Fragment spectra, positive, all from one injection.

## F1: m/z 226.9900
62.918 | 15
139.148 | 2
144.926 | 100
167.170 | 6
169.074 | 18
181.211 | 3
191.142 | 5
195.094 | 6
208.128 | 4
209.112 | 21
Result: Likely inorganic or metal-containing ion. This scan alone may not settle the call. Retention time: 163 s.

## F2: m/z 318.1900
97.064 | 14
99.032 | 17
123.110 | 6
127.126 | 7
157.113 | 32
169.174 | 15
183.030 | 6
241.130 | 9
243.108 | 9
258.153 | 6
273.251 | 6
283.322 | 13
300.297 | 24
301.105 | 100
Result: Ion formula C15H28NO6+; adduct and structure open. This scan alone may not settle the call. Some main peaks are unassigned, so the spectrum may be mixed. Retention time: 175 s.

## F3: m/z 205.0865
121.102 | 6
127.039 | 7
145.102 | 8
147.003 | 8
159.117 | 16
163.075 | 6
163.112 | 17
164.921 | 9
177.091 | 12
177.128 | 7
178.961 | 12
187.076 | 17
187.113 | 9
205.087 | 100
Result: Ion formula probably C12H13O3+. Retention time: 177 s.

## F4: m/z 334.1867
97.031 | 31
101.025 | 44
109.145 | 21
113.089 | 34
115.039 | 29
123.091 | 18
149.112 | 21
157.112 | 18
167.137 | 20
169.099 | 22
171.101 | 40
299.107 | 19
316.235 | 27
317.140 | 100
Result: Low-mass fragments fit 115.039 C5H7O3+. Retention time: 185 s.

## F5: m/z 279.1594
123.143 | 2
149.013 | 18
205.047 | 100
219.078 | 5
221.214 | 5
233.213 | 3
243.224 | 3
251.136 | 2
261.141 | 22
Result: Ion formula C16H23O4+; adduct and structure open. This scan alone may not settle the call. Some main peaks are unassigned, so the spectrum may be mixed. Retention time: 189 s.

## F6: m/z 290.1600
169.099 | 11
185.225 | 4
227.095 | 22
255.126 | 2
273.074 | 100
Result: Ion formula C13H24NO6+; adduct and structure open. This scan alone may not settle the call. Some main peaks are unassigned, so the spectrum may be mixed. Retention time: 192 s.

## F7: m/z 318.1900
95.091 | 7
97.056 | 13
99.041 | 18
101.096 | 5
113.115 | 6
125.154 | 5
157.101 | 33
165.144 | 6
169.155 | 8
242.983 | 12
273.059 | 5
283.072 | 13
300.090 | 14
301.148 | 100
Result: Ion formula C15H28NO6+; adduct and structure open. This scan alone may not settle the call. Some main peaks are unassigned, so the spectrum may be mixed. Retention time: 199 s.

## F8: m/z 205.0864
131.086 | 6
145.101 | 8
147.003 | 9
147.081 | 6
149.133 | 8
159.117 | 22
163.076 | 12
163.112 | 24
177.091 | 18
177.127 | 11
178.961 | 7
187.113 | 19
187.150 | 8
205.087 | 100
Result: Ion formula probably C12H13O3+. This scan alone may not settle the call. Retention time: 202 s.

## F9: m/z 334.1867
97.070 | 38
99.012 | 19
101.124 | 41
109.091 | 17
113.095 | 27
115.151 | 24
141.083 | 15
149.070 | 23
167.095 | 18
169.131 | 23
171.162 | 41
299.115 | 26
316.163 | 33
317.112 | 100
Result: Ion formula C15H28NO7+; adduct and structure open. This scan alone may not settle the call. Some main peaks are unassigned, so the spectrum may be mixed. Retention time: 208 s.

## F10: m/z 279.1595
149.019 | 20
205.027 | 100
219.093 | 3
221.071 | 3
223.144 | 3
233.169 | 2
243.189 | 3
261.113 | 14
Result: Ion formula C16H23O4+; adduct and structure open. This scan alone may not settle the call. Some main peaks are unassigned, so the spectrum may be mixed. Retention time: 213 s.

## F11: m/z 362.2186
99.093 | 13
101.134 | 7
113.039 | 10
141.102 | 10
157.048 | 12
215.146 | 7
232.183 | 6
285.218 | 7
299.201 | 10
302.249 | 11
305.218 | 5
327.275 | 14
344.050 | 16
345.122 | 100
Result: Low-mass fragments fit 113.039 C9H5+, 101.134 C7H17+, 99.093 C5H11N2+. Retention time: 224 s.

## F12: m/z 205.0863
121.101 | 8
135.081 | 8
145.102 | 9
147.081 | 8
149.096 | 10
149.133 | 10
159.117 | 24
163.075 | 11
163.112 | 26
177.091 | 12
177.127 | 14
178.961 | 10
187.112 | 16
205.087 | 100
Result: Ion formula probably C12H13O3+. This scan alone may not settle the call. Retention time: 226 s.

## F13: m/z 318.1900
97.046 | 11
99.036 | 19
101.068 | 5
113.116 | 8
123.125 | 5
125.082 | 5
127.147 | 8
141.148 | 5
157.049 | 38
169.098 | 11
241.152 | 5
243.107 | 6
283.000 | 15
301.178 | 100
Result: Ion formula C15H28NO6+; adduct and structure open. This scan alone may not settle the call. Some main peaks are unassigned, so the spectrum may be mixed. Retention time: 228 s.

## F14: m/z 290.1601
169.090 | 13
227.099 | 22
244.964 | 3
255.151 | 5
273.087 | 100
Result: Ion formula C13H24NO6+; adduct and structure open. This scan alone may not settle the call. Some main peaks are unassigned, so the spectrum may be mixed. Retention time: 246 s.

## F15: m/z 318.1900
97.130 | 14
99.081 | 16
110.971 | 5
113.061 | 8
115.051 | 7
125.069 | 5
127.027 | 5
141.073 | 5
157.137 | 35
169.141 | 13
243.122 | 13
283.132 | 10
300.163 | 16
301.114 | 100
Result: Ion formula C15H28NO6+; adduct and structure open. This scan alone may not settle the call. Some main peaks are unassigned, so the spectrum may be mixed. Retention time: 258 s.

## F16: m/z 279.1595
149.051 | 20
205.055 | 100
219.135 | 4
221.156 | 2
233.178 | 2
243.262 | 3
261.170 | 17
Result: Ion formula C16H23O4+; adduct and structure open. This scan alone may not settle the call. Some main peaks are unassigned, so the spectrum may be mixed. Retention time: 261 s.

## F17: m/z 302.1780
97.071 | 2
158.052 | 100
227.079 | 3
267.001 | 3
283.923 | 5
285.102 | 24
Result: Ion formula probably C16H21FN5+. This scan alone may not settle the call. Retention time: 262 s.
Candidates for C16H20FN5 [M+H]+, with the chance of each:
Indaziflam, Cc1ccc2c(c1)C(Nc1nc(N)nc(C(C)F)n1)C(C)C2 (0.20)
not listed (0.80)

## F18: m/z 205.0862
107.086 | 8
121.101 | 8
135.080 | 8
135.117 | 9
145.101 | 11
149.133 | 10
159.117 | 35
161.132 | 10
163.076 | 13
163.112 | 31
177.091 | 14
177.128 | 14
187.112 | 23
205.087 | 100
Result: Ion formula probably C12H13O3+. This scan alone may not settle the call. Retention time: 262 s.

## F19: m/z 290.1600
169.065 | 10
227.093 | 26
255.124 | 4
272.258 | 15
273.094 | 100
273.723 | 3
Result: Ion formula C13H24NO6+; adduct and structure open. This scan alone may not settle the call. Some main peaks are unassigned, so the spectrum may be mixed. Retention time: 276 s.

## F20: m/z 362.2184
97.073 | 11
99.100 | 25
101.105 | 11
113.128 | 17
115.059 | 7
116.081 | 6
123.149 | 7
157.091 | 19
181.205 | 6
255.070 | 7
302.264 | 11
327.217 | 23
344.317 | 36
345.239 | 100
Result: Ion formula C17H32NO7+; adduct and structure open. This scan alone may not settle the call. Some main peaks are unassigned, so the spectrum may be mixed. Retention time: 282 s.

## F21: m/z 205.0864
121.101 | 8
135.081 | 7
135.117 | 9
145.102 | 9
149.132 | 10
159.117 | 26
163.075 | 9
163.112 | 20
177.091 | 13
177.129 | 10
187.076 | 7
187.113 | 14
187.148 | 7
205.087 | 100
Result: Ion formula probably C12H13O3+. This scan alone may not settle the call. Retention time: 284 s.

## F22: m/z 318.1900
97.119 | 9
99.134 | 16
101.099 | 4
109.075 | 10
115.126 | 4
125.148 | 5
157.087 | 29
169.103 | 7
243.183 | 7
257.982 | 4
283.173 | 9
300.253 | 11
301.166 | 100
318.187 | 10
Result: Ion C15H28NO6+, likely [M+NH4]+ of C15H24O6; structure open. This scan alone may not settle the call. Retention time: 304 s.
Assigned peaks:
301.166: C15H25O6+ (NH3 lost)
169.103: C13H13+ (C2H15NO6 lost)
157.087: C8H13O3+ (C7H15NO3 lost)

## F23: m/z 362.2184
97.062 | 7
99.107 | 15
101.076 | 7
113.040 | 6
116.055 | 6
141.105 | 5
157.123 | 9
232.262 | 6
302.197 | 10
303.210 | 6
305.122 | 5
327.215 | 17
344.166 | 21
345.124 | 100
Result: Losses from the precursor: C2H4O2 to 302.197. Low-mass fragments fit 157.123 C9H17O2+, 113.040 C9H5+. Retention time: 306 s.

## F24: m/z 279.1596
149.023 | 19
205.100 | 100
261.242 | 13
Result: Ion formula C16H23O4+; adduct and structure open. This scan alone may not settle the call. Retention time: 307 s.

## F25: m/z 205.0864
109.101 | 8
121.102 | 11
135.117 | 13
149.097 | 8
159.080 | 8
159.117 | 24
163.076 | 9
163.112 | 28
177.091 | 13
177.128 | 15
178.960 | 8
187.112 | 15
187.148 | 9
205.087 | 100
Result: Ion formula probably C12H13O3+. This scan alone may not settle the call. Retention time: 319 s.

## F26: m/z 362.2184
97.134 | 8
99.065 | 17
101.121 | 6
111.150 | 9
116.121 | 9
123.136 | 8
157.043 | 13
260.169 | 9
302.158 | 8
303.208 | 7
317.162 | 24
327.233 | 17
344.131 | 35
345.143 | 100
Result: Losses from the precursor: C2H7N to 317.162. Low-mass fragments fit 99.065 C3H7N4+. Retention time: 340 s.

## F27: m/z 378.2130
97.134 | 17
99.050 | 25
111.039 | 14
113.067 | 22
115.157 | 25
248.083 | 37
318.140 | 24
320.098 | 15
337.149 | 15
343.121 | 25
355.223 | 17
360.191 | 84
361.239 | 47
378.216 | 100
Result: No annotation. Retention time: 344 s.

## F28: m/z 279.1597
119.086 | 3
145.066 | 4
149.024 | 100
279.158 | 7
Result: [M+H]+ of C16H22O4; probably Dibutyl phthalate, CCCCOC(=O)c1ccccc1C(=O)OCCCC or a near isomer. Likely class: Benzene and substituted derivatives. Retention time: 361 s.
Assigned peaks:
279.158: precursor
149.024: C8H5O3+ (C8H18O lost)
145.066: C10H9O+ (C6H14O3 lost)
Candidates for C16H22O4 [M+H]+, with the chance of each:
Dibutyl phthalate, CCCCOC(=O)c1ccccc1C(=O)OCCCC (0.79)
Diisobutyl phthalate, CC(C)COC(=O)c1ccccc1C(=O)OCC(C)C (0.06)
not listed (0.15)

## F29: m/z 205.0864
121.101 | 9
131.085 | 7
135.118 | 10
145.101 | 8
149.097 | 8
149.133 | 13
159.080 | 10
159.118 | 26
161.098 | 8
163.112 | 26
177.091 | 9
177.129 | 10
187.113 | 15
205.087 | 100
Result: Ion formula probably C12H13O3+. This scan alone may not settle the call. Retention time: 362 s.

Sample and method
Acquired on: LTQ Velos ETD
Study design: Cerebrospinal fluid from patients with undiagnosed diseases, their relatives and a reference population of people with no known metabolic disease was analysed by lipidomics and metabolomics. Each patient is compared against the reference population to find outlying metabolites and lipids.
Run type: blank
Method: LC-MS/MS lipidomics, positive mode
Title: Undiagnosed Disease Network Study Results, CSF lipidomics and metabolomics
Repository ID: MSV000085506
